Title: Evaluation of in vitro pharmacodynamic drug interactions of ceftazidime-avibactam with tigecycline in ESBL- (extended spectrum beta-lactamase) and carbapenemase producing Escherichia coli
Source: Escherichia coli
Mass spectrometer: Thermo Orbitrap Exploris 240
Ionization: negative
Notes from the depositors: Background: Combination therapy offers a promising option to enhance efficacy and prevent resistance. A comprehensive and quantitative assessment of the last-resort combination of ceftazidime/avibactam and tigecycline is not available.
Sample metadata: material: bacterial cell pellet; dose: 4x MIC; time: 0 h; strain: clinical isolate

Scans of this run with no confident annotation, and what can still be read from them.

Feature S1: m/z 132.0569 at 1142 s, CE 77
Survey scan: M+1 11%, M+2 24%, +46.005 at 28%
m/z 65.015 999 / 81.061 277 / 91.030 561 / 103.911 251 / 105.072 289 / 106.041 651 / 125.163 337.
Likely formula C7H7N3 ([M-H]-, ion C7H6N3-). A better scan would help confirm this. (p = 0.92).
Peak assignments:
- 106.041: C5H4N3- (loss of C2H2)
- 91.030: C5H3N2- (loss of C2H3N)
- 65.015: C3HN2- (loss of C4H5N)

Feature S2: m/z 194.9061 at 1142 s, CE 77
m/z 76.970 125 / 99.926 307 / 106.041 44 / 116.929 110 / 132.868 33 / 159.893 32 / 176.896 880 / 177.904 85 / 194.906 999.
Reads as inorganic or metal-containing ion. (p = 0.80)

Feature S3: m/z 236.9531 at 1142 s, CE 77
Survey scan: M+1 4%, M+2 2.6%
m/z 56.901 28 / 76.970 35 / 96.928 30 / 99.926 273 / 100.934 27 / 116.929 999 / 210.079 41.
Reads as inorganic or metal-containing ion. A better scan would help confirm this. (p = 0.78)

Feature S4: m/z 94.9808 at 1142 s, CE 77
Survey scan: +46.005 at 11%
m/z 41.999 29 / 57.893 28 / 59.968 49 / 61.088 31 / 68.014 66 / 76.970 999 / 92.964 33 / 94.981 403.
Reads as inorganic or metal-containing ion. (p = 0.80)

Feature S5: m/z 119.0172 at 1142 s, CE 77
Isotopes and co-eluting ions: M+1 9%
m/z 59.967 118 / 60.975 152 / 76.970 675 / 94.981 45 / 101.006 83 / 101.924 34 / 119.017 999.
Ion formula probably C4H7O2S-. Likely class: Sulfonyls. (p = 0.51).
Peak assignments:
- 119.017: C4H7O2S- precursor
- 101.006: C4H5OS- (loss of H2O)
- 76.970: CHO2S- (loss of C3H6)
- 60.975: CHOS- (loss of C3H6O)

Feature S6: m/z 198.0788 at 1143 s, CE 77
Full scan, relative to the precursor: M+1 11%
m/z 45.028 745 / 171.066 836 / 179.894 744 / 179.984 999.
The ion is C10H8N5-. A better scan would help confirm this. Some main peaks are unassigned, so the spectrum may be mixed.

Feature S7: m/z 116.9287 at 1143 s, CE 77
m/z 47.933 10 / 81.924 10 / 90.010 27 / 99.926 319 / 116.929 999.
Reads as inorganic or metal-containing ion. (p = 0.65)

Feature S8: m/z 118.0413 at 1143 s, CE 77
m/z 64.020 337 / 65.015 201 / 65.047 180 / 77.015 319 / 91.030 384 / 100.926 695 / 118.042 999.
Likely formula C6H5N3 ([M-H]-, ion C6H4N3-). (p = 0.95) The spectrum may be mixed.
Peak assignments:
- 118.042: C6H4N3- precursor
- 91.030: C5H3N2- (loss of HCN)
- 77.015: C4HN2- (loss of C2H3N)
- 65.015: C3HN2- (loss of C3H3N)
- 64.020: C4H2N- (loss of C2H2N2)
Chance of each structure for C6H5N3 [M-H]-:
- 0.07 5H-pyrrolo[2,3-b]pyrazine, c1cnc2[nH]ccc2n1
- 0.05 propane-1,1,3-tricarbonitrile, N#CCCC(C#N)C#N
- 0.03 Pyrazolopyrimidine, c1cnc2ccnn2c1
- 0.85 something else

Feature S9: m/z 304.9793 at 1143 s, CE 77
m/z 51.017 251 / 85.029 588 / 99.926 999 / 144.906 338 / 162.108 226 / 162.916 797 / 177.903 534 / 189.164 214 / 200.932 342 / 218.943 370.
Reads as inorganic or metal-containing ion. (p = 0.80)

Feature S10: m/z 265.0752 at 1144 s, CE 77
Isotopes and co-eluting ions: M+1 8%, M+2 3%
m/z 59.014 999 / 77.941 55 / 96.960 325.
Ion formula probably C10H17O6S-. (p = 0.83).
Peak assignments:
- 96.960: HO4S- (loss of C10H16O2)
- 59.014: C2H3O2-

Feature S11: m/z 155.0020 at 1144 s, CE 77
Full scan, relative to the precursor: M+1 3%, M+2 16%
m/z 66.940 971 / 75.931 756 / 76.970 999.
Ion formula probably C3H7O5S-.

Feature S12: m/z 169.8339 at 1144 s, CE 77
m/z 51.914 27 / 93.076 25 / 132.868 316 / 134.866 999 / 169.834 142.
Reads as inorganic or metal-containing ion. (p = 0.65)

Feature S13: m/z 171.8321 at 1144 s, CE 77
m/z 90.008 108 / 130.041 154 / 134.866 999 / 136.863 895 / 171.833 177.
Reads as inorganic or metal-containing ion. A better scan would help confirm this. (p = 0.78)

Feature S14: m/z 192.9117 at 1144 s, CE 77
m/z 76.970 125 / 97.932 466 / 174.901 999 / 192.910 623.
Reads as inorganic or metal-containing ion. A better scan would help confirm this. (p = 0.78)

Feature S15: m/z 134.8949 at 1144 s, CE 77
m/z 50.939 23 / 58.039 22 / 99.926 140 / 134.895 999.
Reads as inorganic or metal-containing ion. A better scan would help confirm this. (p = 0.78) The spectrum may be mixed.

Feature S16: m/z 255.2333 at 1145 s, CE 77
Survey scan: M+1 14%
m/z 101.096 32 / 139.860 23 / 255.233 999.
The ion is C16H31O2-. A better scan would help confirm this.

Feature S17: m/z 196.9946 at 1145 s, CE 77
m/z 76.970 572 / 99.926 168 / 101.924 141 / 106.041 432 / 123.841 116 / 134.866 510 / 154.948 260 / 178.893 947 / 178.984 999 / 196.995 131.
Reads as inorganic or metal-containing ion. (p = 0.80) The spectrum may be mixed.

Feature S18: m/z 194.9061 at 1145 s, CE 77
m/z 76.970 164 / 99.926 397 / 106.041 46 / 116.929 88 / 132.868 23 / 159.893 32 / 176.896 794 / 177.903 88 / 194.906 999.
Reads as inorganic or metal-containing ion. (p = 0.80)

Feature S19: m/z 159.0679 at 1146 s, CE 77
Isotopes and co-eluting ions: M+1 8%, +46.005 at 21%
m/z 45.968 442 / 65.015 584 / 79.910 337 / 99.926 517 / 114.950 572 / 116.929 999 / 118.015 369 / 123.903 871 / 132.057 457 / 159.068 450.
Ion formula probably C8H7N4-. A better scan would help confirm this. Some main peaks are unassigned, so the spectrum may be mixed.

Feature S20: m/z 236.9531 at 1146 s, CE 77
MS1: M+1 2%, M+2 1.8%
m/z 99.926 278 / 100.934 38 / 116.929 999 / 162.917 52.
Reads as metal adduct ion. (p = 0.53)

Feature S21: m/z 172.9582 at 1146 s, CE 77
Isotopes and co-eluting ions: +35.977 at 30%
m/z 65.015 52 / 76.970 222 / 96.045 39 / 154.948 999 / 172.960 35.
Ion formula probably C2H5O5S2-. A better scan would help confirm this. (p = 0.84).
Peak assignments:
- 172.960: C2H5O5S2- precursor
- 154.948: C2H3O4S2- (loss of H2O)
- 76.970: CHO2S- (loss of CH4O3S)

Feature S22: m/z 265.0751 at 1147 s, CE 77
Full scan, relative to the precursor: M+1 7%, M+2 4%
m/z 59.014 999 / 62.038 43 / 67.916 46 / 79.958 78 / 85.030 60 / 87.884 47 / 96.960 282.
The ion is C10H17O6S-. A better scan would help confirm this. (p = 0.91).
Peak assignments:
- 96.960: HO4S- (loss of C10H16O2)
- 85.030: C4H5O2- (loss of C6H12O4S)
- 59.014: C2H3O2-

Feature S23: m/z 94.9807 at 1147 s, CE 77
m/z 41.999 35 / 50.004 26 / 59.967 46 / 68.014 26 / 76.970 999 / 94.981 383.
Likely formula CH4O3S ([M-H]-, ion CH3O3S-). A better scan would help confirm this. (p = 0.78).
Peak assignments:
- 94.981: CH3O3S- precursor
- 76.970: CHO2S- (loss of H2O)
Chance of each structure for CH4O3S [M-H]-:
- 0.29 Methanesulfonic acid, CS(=O)(=O)O
- 0.04 C=S(=O)(O)O
- 0.67 something else

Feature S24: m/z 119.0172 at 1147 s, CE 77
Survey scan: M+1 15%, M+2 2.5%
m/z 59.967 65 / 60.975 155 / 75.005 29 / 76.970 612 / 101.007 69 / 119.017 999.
Ion formula probably C4H7O2S-. Likely class: Sulfonyls. (p = 0.51).
Peak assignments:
- 119.017: C4H7O2S- precursor
- 101.007: C4H5OS- (loss of H2O)
- 76.970: CHO2S- (loss of C3H6)
- 60.975: CHOS- (loss of C3H6O)

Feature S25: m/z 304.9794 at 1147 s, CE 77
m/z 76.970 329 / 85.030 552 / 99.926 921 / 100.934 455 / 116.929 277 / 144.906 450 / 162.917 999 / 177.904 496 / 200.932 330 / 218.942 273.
Reads as inorganic or metal-containing ion. (p = 0.80)

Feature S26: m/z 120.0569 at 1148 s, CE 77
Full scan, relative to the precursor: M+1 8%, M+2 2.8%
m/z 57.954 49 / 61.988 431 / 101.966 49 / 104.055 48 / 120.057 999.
The ion is C6H6N3-. A better scan would help confirm this.

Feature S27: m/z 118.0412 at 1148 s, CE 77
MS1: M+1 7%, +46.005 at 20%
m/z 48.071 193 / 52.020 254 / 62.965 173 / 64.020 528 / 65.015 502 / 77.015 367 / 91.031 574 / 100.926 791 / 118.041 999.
Likely formula C6H5N3 ([M-H]-, ion C6H4N3-). (p = 0.96).
Peak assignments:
- 118.041: C6H4N3- precursor
- 91.031: C5H3N2- (loss of HCN)
- 77.015: C4HN2- (loss of C2H3N)
- 65.015: C3HN2- (loss of C3H3N)
- 64.020: C4H2N- (loss of C2H2N2)
- 52.020: C3H2N- (loss of C3H2N2)
Chance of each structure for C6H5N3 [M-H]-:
- 0.07 5H-pyrrolo[2,3-b]pyrazine, c1cnc2[nH]ccc2n1
- 0.05 propane-1,1,3-tricarbonitrile, N#CCCC(C#N)C#N
- 0.03 Pyrazolopyrimidine, c1cnc2ccnn2c1
- 0.85 something else

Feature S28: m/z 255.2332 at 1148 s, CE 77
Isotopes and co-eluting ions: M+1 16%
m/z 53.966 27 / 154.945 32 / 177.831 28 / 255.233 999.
The ion is C16H31O2-.

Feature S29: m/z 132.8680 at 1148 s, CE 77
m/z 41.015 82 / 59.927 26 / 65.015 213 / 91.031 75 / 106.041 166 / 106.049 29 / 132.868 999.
Unassigned.

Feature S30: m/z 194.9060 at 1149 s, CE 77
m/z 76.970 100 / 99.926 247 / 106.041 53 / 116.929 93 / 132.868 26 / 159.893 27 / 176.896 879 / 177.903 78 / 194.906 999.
Reads as inorganic or metal-containing ion. (p = 0.80)
